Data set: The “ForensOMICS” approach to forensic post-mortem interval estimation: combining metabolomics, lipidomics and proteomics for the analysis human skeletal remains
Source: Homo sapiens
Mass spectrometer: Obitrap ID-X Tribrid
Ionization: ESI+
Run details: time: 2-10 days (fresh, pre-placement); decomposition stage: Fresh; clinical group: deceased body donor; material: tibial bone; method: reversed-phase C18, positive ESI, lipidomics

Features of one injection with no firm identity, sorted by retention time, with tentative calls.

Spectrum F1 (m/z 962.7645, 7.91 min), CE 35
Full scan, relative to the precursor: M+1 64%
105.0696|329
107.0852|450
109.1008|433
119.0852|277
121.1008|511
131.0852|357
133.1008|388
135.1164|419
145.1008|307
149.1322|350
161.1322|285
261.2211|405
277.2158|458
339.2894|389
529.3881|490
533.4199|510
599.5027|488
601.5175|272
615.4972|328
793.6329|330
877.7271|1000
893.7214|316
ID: Low-mass fragments fit 135.1164 C10H15+, 133.1008 C10H13+, 121.1008 C9H13+, 109.1008 C8H13+, 107.0852 C8H11+. Formula: undetermined. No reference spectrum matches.

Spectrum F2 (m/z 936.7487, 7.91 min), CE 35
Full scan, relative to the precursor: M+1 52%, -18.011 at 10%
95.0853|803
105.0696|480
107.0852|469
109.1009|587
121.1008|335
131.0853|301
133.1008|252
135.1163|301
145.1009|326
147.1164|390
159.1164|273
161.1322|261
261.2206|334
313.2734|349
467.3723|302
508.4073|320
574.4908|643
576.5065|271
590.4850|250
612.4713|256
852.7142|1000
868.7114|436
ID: Low-mass fragments fit 147.1164 C11H15+, 109.1009 C8H13+, 107.0852 C8H11+, 105.0696 C8H9+, 95.0853 C7H11+. Formula: undetermined. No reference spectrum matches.

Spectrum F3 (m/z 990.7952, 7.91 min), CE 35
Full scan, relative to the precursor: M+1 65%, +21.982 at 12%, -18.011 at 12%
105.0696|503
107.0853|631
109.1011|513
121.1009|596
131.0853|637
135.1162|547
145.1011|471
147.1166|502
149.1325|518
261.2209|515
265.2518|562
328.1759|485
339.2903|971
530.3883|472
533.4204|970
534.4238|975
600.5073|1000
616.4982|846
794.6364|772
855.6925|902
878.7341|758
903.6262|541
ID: Low-mass fragments fit 149.1325 C11H17+, 135.1162 C10H15+, 131.0853 C10H11+, 121.1009 C9H13+, 107.0853 C8H11+. Formula: undetermined. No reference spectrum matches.

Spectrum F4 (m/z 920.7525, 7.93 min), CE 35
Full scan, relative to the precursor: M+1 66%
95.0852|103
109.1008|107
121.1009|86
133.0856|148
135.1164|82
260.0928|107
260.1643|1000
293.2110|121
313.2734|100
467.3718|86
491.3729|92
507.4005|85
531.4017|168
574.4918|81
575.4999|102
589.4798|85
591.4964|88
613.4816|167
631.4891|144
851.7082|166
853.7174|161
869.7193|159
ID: Tentative composition C55H102NO9+. A better scan would help confirm this.

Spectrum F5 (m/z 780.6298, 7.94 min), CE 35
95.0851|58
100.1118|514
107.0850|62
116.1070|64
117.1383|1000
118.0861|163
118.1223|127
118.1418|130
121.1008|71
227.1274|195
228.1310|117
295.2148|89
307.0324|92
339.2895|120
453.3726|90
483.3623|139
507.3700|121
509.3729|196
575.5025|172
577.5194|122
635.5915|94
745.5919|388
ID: Mass differences fit H2O + NH3 to 745.5919. Low-mass fragments fit 121.1008 C9H13+, 118.1223 C6H16NO+, 118.0861 C5H12NO2+, 117.1383 C6H17N2+, 100.1118 C6H14N+. Formula: undetermined. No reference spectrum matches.

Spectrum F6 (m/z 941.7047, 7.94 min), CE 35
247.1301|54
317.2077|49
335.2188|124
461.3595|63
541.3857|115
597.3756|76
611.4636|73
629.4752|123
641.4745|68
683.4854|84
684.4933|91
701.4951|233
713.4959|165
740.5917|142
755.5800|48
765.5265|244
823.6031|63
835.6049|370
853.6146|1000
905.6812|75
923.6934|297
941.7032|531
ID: Mass differences fit H2O to 923.6934. Tentative composition C55H98NaO10+. The call may need more than this one scan.

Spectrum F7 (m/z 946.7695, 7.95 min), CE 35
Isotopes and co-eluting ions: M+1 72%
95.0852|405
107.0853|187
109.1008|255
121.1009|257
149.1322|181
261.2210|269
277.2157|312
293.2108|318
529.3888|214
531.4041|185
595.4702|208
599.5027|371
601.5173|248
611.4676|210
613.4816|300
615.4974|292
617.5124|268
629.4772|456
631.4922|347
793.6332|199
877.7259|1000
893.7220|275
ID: Fragment formulas: 629.4772 C39H65O6+, 599.5027 C39H67O4+, 95.0852 C7H11+. Tentative composition C57H104NO9+.

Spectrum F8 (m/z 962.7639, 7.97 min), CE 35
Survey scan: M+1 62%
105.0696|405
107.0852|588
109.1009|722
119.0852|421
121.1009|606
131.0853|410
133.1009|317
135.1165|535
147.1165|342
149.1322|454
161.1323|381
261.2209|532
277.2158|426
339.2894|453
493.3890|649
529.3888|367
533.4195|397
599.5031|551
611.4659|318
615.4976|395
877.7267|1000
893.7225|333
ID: Low-mass fragments fit 149.1322 C11H17+, 135.1165 C10H15+, 121.1009 C9H13+, 109.1009 C8H13+, 107.0852 C8H11+. Formula: undetermined. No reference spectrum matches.

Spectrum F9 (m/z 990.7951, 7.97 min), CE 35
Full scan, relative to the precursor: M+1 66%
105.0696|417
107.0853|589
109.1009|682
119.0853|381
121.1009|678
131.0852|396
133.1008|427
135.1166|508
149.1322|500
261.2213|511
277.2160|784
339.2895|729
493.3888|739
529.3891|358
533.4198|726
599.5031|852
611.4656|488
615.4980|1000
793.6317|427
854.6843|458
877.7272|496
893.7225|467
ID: Low-mass fragments fit 149.1322 C11H17+, 135.1166 C10H15+, 121.1009 C9H13+, 109.1009 C8H13+, 107.0853 C8H11+. Formula: undetermined. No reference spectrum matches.

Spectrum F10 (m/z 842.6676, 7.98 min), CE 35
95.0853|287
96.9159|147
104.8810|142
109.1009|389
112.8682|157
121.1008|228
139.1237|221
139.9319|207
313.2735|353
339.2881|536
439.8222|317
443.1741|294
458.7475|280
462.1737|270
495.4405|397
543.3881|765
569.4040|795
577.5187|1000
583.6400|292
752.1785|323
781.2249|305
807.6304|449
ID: Mass differences fit H2O + NH3 to 807.6304. Low-mass fragments fit 121.1008 C9H13+, 109.1009 C8H13+, 95.0853 C7H11+. Formula: undetermined. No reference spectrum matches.

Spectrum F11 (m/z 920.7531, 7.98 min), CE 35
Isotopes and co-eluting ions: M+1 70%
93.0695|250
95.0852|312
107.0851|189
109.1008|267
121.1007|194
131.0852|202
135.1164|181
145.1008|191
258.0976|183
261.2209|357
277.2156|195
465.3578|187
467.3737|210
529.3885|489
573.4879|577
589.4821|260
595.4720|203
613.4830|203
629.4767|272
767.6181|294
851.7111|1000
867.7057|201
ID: Tentative composition C55H102NO9+.

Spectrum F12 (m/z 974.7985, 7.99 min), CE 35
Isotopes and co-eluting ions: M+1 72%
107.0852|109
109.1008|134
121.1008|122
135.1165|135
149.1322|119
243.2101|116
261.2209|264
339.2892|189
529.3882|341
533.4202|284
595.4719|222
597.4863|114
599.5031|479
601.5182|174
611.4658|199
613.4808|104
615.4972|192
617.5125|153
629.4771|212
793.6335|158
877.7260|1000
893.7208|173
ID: Low-mass fragments fit 149.1322 C11H17+, 135.1165 C10H15+, 121.1008 C9H13+, 109.1008 C8H13+, 107.0852 C8H11+. Formula: undetermined. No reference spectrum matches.

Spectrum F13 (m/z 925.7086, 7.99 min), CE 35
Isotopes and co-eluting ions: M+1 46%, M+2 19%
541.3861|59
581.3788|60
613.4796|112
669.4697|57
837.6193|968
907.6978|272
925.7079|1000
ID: Mass differences fit H2O to 907.6978. Tentative composition C55H98NaO9+.

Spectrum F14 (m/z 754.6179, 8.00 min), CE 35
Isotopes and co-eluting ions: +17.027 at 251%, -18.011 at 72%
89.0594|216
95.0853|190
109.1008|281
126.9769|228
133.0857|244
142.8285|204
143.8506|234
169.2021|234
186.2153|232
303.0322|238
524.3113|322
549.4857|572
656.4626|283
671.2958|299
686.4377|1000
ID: Low-mass fragments fit 133.0857 C6H13O3+, 109.1008 C8H13+, 95.0853 C7H11+, 89.0594 C4H9O2+. Formula: undetermined. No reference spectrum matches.

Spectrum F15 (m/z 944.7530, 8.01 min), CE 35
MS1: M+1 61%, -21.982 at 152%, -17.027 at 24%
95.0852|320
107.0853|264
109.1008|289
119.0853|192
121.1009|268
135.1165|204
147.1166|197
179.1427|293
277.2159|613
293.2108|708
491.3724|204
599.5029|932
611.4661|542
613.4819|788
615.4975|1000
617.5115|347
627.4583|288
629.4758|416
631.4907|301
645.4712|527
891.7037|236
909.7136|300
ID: Mass differences fit H2O + NH3 to 909.7136. Ion C57H102NO9+, likely [M+NH4]+ of C57H98O9; structure open.

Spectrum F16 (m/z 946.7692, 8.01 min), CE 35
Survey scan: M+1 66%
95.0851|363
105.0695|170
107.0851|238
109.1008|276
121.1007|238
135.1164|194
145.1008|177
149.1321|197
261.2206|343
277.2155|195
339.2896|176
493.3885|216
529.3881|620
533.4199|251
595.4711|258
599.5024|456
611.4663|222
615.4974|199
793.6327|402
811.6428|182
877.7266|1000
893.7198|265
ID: Tentative composition C57H104NO9+.

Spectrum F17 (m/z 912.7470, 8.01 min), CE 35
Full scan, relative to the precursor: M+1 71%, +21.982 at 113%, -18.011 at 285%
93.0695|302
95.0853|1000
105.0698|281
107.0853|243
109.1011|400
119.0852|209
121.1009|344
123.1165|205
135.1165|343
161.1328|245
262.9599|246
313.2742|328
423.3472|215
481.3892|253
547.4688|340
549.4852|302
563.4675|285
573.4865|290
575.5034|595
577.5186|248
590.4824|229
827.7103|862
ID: Low-mass fragments fit 135.1165 C10H15+, 121.1009 C9H13+, 109.1011 C8H13+, 95.0853 C7H11+, 93.0695 C7H9+. Formula: undetermined. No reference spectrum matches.

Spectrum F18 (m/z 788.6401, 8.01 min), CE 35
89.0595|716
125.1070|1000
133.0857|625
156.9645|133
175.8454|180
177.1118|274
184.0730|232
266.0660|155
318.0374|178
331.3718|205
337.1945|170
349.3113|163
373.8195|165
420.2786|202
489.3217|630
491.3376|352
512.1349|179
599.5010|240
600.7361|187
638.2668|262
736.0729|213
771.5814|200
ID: Low-mass fragments fit 133.0857 C6H13O3+, 125.1070 C7H13N2+, 89.0595 C4H9O2+. Formula: undetermined. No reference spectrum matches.

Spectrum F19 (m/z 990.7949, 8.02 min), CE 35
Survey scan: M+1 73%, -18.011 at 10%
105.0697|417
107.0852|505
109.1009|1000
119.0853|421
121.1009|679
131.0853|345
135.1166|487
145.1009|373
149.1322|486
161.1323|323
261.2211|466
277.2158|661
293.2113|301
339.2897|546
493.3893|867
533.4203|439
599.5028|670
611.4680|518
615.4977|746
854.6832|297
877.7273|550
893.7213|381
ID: Low-mass fragments fit 149.1322 C11H17+, 135.1166 C10H15+, 121.1009 C9H13+, 109.1009 C8H13+, 107.0852 C8H11+. Formula: undetermined. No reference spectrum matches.

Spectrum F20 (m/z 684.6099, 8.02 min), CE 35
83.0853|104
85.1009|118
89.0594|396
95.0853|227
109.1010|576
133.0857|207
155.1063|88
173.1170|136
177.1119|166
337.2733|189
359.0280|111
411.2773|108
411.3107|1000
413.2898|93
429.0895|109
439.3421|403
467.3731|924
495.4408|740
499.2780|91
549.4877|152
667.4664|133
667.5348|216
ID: Fragments: 495.4408 C31H59O4+, 109.1010 C8H13+. Tentative composition C41H82NO6+. Much of the strong signal is not assigned to this ion. The spectrum may be mixed.

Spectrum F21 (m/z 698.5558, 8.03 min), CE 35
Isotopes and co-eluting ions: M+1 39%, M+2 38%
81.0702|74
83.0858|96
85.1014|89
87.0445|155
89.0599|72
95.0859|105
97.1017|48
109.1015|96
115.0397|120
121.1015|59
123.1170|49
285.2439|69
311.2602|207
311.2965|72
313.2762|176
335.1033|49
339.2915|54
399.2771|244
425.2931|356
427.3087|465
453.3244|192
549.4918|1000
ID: Fragments: 109.1015 C8H13+, 95.0859 C7H11+, 87.0445 C4H7O2+, 83.0858 C6H11+. Tentative composition C40H76NO8+.

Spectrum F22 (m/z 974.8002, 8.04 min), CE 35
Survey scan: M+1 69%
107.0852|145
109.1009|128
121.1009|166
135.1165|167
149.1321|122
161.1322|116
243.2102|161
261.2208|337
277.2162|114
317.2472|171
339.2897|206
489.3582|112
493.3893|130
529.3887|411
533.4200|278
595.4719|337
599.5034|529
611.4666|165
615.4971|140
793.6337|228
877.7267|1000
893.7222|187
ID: Low-mass fragments fit 149.1321 C11H17+, 135.1165 C10H15+, 121.1009 C9H13+, 109.1009 C8H13+, 107.0852 C8H11+. Formula: undetermined. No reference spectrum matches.
